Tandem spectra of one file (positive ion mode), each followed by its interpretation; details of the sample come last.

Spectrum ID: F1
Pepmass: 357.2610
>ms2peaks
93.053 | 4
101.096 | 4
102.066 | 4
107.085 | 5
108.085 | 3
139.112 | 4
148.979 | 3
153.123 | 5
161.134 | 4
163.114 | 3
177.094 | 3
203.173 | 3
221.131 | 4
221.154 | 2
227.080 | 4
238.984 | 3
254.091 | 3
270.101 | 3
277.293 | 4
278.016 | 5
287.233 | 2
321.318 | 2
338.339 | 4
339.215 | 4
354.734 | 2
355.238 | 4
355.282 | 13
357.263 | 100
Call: Neutral losses: HPO3 to 277.293. Small ions: 139.112 C9H15O+, 107.085 C8H11+. No formula scored well. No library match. Retention time: 8.7 min.

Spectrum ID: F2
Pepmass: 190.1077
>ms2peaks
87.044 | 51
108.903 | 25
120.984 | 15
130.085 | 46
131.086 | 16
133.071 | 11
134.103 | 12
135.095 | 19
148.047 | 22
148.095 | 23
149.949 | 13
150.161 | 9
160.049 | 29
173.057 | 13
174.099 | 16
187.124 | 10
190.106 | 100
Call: Best ion formula, uncertain: C8H16NO4+. Retention time: 9.1 min.

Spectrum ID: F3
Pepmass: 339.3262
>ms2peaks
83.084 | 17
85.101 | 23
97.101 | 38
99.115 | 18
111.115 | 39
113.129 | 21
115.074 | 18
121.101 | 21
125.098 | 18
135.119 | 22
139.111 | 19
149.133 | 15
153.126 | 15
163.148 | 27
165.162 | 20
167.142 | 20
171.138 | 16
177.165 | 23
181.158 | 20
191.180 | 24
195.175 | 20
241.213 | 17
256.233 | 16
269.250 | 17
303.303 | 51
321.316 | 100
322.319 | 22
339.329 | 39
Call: Tentatively the lipid FA 22:1 (C22H42O2, [M+H]+). Retention time: 8.0 min.
Fragment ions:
83.084 C6H11+
85.101 C6H13+
97.101 C7H13+
115.074 C6H11O2+
121.101 C9H13+
139.111 C9H15O+
149.133 C11H17+ (loss of C11H26O2)
163.148 C12H19+ (loss of C10H24O2)
167.142 C11H19O+ (loss of C11H24O)
171.138 C10H19O2+ (loss of C12H24)
177.165 C13H21+ (loss of C9H22O2)
181.158 C12H21O+ (loss of C10H22O)
195.175 C13H23O+ (loss of C9H20O)
303.303 C22H39+ (loss of 2 H2O)
321.316 C22H41O+ (loss of H2O)
339.329 C22H43O2+ (precursor)

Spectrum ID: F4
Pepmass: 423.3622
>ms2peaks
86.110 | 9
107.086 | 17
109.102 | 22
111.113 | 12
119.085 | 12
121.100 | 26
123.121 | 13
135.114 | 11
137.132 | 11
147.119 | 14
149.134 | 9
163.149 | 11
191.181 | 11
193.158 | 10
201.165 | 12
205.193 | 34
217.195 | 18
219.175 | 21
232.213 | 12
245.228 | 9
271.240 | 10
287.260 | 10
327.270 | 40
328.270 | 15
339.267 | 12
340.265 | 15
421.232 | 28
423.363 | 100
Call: Best ion formula, uncertain: C30H47O+. Retention time: 8.7 min.

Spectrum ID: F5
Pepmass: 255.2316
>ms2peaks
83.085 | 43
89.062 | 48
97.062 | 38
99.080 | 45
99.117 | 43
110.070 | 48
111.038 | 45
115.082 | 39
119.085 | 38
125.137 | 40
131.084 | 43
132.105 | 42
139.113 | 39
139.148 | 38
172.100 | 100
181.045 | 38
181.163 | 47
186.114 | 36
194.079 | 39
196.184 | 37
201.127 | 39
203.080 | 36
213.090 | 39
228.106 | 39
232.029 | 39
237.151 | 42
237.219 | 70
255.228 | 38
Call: Best ion formula, uncertain: C16H31O2+. Much of the strong signal is not assigned to this ion. Retention time: 6.5 min.

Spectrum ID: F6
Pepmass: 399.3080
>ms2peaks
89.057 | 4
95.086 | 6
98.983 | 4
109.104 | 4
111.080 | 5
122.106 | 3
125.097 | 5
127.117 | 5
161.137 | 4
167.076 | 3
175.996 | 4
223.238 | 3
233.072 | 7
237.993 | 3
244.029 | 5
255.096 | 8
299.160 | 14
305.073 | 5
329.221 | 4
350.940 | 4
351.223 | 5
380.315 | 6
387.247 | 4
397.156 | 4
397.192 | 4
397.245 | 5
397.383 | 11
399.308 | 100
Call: Small ions: 125.097 C8H13O+, 95.086 C7H11+. No formula scored well. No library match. Retention time: 9.1 min.

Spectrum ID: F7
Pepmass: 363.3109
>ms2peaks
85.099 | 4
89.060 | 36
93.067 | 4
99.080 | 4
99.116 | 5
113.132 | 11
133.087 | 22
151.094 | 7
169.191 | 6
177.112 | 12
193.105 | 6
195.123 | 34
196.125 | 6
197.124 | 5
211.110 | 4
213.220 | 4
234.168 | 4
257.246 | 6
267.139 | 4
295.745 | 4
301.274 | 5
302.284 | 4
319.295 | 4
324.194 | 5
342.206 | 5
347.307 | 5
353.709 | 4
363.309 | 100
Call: [M+H]+ of C20H42O5; a weak lead is 3,6,9,12-Tetraoxatetracosan-1-ol, CCCCCCCCCCCCOCCOCCOCCOCCO or something close to it. Class: Organooxygen compounds. Retention time: 7.0 min.
Candidates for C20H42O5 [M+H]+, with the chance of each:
0.38 3,6,9,12-Tetraoxatetracosan-1-ol, CCCCCCCCCCCCOCCOCCOCCOCCO
0.62 other
Fragment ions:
99.080 C6H11O+
99.116 C7H15+
113.132 C8H17+
195.123 C8H19O5+ (loss of C12H24)
257.246 C16H33O2+ (loss of C4H10O3)
301.274 C18H37O3+ (loss of C2H6O2)
363.309 C20H43O5+ (precursor)

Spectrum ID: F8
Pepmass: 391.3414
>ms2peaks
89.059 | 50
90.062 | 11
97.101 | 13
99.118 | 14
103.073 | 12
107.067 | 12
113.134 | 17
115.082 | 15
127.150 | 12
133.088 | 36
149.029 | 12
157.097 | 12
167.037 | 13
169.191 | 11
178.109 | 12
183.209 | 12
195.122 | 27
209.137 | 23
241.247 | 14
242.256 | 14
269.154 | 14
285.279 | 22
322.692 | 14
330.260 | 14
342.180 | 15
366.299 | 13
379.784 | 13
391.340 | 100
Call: Best ion formula, uncertain: C22H47O5+. This scan alone may not settle the call. Much of the strong signal is not assigned to this ion. Retention time: 7.7 min.

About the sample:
Listed for the study as a whole: Homo sapiens, environmental samples
Instrument: maXis
Preparation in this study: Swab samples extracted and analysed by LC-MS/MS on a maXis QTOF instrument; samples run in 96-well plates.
Material: house wall surface
Data set: Amazon skin and environmental samples
Tags: Amazon, skin, environment
